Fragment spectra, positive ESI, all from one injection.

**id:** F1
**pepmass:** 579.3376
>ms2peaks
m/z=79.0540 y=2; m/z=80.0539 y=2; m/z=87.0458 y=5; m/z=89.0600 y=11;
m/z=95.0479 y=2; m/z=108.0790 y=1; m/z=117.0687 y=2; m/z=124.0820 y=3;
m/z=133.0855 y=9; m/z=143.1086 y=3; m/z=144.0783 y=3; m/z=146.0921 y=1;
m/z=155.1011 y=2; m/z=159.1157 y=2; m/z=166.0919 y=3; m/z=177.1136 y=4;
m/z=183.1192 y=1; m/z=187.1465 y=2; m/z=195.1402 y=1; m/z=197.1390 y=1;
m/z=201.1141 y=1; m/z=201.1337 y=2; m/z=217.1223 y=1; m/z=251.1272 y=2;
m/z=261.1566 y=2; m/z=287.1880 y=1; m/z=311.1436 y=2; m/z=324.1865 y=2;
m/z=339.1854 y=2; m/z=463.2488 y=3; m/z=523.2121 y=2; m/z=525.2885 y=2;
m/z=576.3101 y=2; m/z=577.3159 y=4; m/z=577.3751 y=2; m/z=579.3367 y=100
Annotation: Ion formula probably C28H51O12+. It comes off at 3.0 min.

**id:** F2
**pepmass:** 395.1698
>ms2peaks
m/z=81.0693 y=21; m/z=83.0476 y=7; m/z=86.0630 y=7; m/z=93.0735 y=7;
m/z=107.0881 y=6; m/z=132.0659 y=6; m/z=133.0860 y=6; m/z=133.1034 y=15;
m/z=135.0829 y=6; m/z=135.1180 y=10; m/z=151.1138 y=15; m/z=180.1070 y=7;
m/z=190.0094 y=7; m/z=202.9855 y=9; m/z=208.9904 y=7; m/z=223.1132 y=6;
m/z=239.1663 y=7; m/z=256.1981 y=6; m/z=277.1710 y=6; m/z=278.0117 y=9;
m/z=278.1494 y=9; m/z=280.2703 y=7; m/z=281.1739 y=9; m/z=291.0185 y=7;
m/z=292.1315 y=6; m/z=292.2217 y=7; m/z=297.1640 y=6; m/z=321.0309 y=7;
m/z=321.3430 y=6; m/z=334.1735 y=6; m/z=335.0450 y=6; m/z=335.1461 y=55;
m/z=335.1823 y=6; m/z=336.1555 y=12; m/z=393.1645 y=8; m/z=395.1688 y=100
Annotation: Ion formula probably C18H28NaO8+. A better scan would help confirm this. It comes off at 3.3 min.

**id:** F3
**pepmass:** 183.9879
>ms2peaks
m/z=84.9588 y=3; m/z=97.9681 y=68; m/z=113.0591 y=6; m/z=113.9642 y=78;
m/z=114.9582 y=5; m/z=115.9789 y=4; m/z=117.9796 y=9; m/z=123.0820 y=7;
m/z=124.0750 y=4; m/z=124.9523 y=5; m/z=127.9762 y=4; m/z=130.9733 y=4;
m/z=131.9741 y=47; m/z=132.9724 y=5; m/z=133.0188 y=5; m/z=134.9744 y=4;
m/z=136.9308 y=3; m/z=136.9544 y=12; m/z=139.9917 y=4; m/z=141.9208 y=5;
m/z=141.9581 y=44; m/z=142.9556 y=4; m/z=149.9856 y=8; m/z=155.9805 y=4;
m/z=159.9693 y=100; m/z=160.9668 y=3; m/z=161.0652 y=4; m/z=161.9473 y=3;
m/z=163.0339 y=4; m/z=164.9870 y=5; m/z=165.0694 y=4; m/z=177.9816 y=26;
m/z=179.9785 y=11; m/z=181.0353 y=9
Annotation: Reads as inorganic or metal-containing ion. It comes off at 0.7 min.

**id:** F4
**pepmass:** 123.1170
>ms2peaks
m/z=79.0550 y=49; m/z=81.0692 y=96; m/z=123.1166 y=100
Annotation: The ion is C9H15+. It comes off at 3.4 min.
Peaks:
- 123.1166: precursor
- 81.0692: C6H9+ (loss of C3H6)
- 79.0550: C6H7+ (loss of C3H8)

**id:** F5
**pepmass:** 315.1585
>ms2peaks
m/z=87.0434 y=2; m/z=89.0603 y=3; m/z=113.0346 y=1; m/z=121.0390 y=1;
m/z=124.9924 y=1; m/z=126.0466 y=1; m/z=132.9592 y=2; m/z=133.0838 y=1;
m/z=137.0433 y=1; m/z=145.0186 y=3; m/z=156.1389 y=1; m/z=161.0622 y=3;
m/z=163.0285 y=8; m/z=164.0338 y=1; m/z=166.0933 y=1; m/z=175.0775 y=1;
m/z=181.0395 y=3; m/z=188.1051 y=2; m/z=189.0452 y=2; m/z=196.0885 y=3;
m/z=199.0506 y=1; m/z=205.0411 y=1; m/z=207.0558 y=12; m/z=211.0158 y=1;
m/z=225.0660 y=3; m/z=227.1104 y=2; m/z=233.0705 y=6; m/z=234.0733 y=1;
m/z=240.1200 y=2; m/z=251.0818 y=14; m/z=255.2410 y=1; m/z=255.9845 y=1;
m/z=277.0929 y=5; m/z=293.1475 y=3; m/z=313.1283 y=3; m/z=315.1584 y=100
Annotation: Fragments with one fitting formula: 156.1389 C9H18NO+, 113.0346 C4H5N2O2+, 89.0603 C4H9O2+, 87.0434 C4H7O2+. It comes off at 2.4 min.

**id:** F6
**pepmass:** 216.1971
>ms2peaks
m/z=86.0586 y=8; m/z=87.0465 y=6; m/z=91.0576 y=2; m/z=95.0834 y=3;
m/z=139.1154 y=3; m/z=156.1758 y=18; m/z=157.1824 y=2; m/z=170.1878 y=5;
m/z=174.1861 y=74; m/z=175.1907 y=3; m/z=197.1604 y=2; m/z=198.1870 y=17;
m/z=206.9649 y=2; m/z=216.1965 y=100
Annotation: Ion C12H26NO2+, likely [M+H]+ of C12H25NO2; structure open. A better scan would help confirm this. It comes off at 3.2 min.
Ranked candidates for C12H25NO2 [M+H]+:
- CC(=O)NCCCCCCCCCCO (in silico): 0.11
- CCCCCCCCN(CCO)C(C)=O (in silico): 0.03
- not listed: 0.86
Peaks:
- 216.1965: precursor
- 174.1861: C10H24NO+ (loss of C2H2O)
- 156.1758: C10H22N+ (loss of C2H4O2)

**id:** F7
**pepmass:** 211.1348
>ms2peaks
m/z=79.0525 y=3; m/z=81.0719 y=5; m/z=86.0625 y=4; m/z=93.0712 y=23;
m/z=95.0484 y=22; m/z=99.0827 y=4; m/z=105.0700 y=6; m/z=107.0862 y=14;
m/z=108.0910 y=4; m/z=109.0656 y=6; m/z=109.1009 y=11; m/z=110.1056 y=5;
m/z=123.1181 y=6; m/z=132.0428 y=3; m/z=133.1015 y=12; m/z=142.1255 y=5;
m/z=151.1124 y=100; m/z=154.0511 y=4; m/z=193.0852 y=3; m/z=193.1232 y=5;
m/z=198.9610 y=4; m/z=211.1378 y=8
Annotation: Fragments with one fitting formula: 151.1124 C10H15O+, 133.1015 C10H13+, 109.0656 C7H9O+, 107.0862 C8H11+, 105.0700 C8H9+. It comes off at 2.9 min.

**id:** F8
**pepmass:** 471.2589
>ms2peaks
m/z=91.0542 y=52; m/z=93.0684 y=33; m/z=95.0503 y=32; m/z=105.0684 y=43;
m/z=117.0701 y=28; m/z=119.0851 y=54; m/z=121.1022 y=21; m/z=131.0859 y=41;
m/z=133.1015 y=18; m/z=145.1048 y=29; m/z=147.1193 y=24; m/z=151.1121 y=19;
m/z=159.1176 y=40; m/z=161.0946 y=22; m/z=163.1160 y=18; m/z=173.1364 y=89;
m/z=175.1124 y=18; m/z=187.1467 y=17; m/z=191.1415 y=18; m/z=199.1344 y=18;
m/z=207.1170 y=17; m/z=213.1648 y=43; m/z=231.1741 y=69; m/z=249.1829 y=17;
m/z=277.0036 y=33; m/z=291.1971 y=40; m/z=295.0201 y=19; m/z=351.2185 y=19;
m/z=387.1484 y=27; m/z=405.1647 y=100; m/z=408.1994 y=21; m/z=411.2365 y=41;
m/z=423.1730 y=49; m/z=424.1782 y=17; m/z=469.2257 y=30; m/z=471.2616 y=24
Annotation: The ion is C24H39O9+. A better scan would help confirm this. It comes off at 3.5 min.

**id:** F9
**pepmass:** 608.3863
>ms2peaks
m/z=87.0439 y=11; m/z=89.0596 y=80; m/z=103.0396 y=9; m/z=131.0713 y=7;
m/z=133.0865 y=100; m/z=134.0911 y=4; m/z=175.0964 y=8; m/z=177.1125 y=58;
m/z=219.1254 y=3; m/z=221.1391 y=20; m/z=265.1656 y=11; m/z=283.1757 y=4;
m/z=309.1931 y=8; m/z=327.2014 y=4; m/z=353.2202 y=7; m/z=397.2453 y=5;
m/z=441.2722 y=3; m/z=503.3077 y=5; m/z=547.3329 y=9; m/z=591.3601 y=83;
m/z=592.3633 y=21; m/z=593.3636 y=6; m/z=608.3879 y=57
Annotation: [M+NH4]+ of C26H54O14, probably HO-PEG13-OH, OCCOCCOCCOCCOCCOCCOCCOCCOCCOCCOCCOCCOCCO. Class: Organooxygen compounds. It comes off at 2.4 min.
Ranked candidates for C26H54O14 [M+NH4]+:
- HO-PEG13-OH, OCCOCCOCCOCCOCCOCCOCCOCCOCCOCCOCCOCCOCCO: 0.86
- not listed: 0.14
Peaks:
- 608.3879: precursor
- 591.3601: C26H55O14+ (loss of NH3)
- 547.3329: C24H51O13+ (*OCCOCCOCCOCCOCCOCCOCCOCCOCCOCCOCCOCCO)
- 503.3077: C22H47O12+ (*OCCOCCOCCOCCOCCOCCOCCOCCOCCOCCOCCO)
- 283.1757: C12H27O7+ (*OCCOCCOCCOCCOCCOCCO)
- 265.1656: C12H25O6+ (*CCOCCOCCOCCOCCOCCO)
- 221.1391: C10H21O5+ (*CCOCCOCCOCCOCCO)
- 177.1125: C8H17O4+ (*CCOCCOCCOCCO)
- 175.0964: C8H15O4+
- 133.0865: C6H13O3+ (*CCOCCOCCO)
- 131.0713: C6H11O3+
- 103.0396: C4H7O3+
- 89.0596: C4H9O2+ (*CCOCCO)
- 87.0439: C4H7O2+

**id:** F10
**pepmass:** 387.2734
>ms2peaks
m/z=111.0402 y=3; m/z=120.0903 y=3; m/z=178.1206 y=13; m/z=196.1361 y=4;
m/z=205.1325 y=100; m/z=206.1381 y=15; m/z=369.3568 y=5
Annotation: Ion formula probably C20H36N4NaO2+. It comes off at 1.6 min.
Peaks:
- 178.1206: C9H17NNaO+

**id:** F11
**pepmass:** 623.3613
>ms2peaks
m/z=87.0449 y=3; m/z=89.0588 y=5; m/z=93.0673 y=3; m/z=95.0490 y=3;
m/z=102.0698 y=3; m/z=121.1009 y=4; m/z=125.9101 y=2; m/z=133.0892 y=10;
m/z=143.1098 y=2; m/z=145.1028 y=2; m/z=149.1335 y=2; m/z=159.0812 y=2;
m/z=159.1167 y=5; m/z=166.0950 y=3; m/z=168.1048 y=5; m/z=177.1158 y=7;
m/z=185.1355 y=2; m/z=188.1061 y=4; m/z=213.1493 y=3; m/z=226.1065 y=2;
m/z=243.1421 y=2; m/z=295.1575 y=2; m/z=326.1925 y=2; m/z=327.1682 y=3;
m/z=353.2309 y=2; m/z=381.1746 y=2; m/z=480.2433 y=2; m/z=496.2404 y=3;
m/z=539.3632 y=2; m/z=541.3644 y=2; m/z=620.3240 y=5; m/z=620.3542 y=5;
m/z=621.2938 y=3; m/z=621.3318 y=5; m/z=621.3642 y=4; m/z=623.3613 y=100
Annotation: Ion formula probably C30H55O13+. A better scan would help confirm this. It comes off at 3.0 min.

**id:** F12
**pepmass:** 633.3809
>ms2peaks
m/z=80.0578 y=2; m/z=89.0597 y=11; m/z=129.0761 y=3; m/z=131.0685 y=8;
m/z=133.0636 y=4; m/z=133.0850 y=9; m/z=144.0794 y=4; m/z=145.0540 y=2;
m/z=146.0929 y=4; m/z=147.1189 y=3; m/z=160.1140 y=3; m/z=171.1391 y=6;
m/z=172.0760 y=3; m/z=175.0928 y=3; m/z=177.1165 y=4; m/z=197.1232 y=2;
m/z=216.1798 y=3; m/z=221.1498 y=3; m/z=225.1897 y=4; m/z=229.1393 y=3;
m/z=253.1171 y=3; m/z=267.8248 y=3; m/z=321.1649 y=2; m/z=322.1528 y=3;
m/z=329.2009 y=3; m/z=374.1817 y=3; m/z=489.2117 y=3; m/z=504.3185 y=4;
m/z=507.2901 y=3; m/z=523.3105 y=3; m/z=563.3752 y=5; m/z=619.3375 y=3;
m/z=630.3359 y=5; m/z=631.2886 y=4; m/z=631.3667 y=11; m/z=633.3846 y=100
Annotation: Fragments with one fitting formula: 171.1391 C10H19O2+, 89.0597 C4H9O2+. It comes off at 3.3 min.

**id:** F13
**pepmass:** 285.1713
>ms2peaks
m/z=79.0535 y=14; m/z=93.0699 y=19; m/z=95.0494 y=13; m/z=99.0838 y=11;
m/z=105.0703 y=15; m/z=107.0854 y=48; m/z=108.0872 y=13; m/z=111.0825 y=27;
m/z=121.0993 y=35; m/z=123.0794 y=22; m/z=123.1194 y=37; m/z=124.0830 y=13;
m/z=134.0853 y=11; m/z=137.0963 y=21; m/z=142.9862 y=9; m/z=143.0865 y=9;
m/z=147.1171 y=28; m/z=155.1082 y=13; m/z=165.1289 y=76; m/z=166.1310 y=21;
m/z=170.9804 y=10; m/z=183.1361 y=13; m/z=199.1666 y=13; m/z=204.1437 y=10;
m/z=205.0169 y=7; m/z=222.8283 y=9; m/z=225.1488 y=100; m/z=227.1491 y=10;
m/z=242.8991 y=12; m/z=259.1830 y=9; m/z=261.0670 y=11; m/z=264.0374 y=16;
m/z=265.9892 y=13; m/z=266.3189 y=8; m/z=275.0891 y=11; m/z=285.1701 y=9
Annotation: Ion formula probably C15H25O5+. It comes off at 3.0 min.

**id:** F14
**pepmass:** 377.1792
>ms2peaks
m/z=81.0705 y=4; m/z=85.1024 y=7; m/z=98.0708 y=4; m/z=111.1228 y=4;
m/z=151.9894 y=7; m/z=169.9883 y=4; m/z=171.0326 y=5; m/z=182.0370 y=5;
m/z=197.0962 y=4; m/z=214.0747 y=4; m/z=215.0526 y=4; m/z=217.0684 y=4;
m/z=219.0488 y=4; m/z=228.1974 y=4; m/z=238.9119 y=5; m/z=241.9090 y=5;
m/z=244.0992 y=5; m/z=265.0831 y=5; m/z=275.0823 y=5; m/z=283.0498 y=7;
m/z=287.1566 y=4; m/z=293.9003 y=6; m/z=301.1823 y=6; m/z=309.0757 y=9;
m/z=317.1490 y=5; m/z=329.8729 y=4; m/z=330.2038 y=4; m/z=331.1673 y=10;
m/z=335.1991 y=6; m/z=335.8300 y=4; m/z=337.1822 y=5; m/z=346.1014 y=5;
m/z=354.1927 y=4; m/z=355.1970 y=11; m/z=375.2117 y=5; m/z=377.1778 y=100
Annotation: Fragments with one fitting formula: 98.0708 C4H8N3+, 85.1024 C6H13+, 81.0705 C6H9+. It comes off at 1.0 min.

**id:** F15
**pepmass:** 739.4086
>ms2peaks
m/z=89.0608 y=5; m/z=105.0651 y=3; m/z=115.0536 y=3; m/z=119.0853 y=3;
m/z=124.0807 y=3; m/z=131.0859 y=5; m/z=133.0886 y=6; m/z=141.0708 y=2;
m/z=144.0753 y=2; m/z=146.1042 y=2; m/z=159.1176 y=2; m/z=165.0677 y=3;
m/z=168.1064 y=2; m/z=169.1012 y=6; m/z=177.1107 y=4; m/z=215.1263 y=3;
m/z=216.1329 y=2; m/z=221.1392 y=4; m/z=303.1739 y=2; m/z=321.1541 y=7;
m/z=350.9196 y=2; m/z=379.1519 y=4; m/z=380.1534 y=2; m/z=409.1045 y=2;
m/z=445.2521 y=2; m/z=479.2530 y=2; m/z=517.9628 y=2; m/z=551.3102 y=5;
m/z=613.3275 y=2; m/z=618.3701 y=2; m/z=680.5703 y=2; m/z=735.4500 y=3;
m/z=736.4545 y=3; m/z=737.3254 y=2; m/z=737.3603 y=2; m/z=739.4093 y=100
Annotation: Ion C33H64NaO16+, likely [M+Na]+ of C33H64O16; structure open. Another ion of the same compound would help confirm this. It comes off at 2.9 min.
Peaks:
- 739.4093: precursor
- 551.3102: C26H47O12+
- 221.1392: C10H21O5+
- 215.1263: C9H20NaO4+
- 169.1012: C13H13+
- 159.1176: C12H15+
- 141.0708: C11H9+
- 131.0859: C10H11+
- 119.0853: C9H11+
- 115.0536: C9H7+
- 89.0608: C4H9O2+

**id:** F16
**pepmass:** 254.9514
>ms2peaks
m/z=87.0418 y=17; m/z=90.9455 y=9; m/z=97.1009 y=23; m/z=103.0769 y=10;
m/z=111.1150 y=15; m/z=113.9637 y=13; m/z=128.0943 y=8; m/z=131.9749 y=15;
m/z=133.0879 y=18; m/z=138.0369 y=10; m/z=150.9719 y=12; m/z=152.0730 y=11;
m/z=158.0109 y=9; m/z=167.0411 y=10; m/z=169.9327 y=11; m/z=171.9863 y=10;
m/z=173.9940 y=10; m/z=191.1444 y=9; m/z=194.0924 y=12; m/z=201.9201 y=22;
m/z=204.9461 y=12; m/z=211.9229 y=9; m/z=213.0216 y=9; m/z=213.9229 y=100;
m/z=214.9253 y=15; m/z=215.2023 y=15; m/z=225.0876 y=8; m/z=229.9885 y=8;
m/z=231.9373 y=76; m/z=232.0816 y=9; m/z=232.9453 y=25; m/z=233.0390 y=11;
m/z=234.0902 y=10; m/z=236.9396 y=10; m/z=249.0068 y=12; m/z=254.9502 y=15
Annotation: Unknown. It comes off at 1.3 min.

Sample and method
Sample origin: Homo sapiens
MS platform: maXis
Study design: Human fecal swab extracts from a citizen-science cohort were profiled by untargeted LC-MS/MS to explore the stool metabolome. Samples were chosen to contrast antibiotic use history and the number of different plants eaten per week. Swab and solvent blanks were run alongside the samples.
Material: feces (swab extract)
Extract: 90% ethanol
Study: AMG 500 09202016
Keywords: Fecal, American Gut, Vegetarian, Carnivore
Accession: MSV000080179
